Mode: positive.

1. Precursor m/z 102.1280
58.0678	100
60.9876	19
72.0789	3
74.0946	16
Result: Tentative composition C6H16N+. The call may need more than this one scan. Much of the strong signal is not assigned to this ion. RT = 1518 s

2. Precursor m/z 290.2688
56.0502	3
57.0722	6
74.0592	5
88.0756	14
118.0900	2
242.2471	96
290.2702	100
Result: Ion C16H36NO3+, likely [M+H]+ of C16H35NO3; structure open. Class: Organonitrogen compounds. Estimated probability 0.87. RT = 1517 s.
Candidates for C16H35NO3 [M+H]+, with the chance of each: N,N-bis(2-hydroxyethyl)dodecan-1-amine oxide, CCCCCCCCCCCC[N+]([O-])(CCO)CCO, p=0.49; none of these, p=0.51
Assigned peaks: m/z 74.0592 C3H8NO+; m/z 88.0756 C4H10NO+; m/z 242.2471 C15H32NO+; m/z 290.2702 C16H36NO3+ precursor

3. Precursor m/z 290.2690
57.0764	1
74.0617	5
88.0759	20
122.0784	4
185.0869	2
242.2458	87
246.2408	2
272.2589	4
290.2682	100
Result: Composition C16H36NO3+; not identified further. A better scan would help confirm this. RT = 1516 s

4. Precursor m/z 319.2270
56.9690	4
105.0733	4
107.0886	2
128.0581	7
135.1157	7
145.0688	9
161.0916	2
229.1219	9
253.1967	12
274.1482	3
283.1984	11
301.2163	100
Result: Composition C20H31O3+; not identified further. Class: Prenol lipids. Estimated probability 0.98. RT = 1515 s.
Candidates for C20H32O4 [M+H-H2O]+, with the chance of each: Prostaglandin A1, CCCCCC(O)C=CC1C=CC(=O)C1CCCCCCC(=O)O, p=0.30; none of these, p=0.70
Assigned peaks: m/z 253.1967 C19H25+; m/z 301.2163 C20H29O2+

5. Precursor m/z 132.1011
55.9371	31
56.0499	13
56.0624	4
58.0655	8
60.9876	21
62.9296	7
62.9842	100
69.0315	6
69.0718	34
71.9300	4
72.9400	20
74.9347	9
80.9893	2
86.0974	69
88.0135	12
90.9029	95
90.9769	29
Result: Composition C6H14NO2+; not identified further. Much of the strong signal is not assigned to this ion. RT = 1515 s

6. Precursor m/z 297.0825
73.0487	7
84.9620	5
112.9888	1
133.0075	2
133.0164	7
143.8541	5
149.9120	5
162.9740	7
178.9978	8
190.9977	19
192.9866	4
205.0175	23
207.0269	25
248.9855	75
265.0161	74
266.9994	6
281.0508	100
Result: Likely siloxane background ion. Estimated probability 0.95. RT = 1518 s

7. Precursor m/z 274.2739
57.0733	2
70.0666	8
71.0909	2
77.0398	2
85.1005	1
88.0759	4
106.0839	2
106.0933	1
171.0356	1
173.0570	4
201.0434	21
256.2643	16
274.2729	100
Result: Composition C16H36NO2+; not identified further. RT = 1520 s

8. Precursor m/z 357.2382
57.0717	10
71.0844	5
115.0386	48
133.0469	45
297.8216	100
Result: Tentative composition C18H33N2O5+. A better scan would help confirm this. Much of the strong signal is not assigned to this ion. RT = 1526 s

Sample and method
Source given for the study: vinegar
Mass spectrometer: Agilent 5977B,  TripleTOF5600
Run details: material: commercial vinegar
Dataset: Comprehensive Metabolomic Comparison of Five Cereal Vinegars Using Non-Targeted and Chemical Isotope Labeling LC-MS Analysis
Repository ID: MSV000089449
